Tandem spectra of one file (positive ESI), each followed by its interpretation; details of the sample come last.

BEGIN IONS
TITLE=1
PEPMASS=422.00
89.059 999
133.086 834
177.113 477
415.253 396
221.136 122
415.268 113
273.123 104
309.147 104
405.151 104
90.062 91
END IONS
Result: Unassigned. Retention 7.5 min.

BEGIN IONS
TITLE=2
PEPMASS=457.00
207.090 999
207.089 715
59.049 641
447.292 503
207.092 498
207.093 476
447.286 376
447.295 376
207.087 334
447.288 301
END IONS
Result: Low-mass fragments fit 59.049 C3H7O+. Retention 11.4 min.

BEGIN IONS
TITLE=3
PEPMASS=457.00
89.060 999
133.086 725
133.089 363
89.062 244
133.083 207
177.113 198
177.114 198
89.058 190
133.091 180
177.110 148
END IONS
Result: Low-mass fragments fit 89.060 C4H9O2+. Often a marker: 89.060 (polyethylene glycol unit); isomers are possible. Retention 8.0 min.

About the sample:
Source given for the study: Water
Study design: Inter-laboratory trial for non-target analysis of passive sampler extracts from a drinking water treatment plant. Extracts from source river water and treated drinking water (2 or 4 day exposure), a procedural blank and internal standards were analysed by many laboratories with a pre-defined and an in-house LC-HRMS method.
Material: river water passive sampler extract
Method: in-house method, reversed-phase LC-HRMS
Keywords: Network
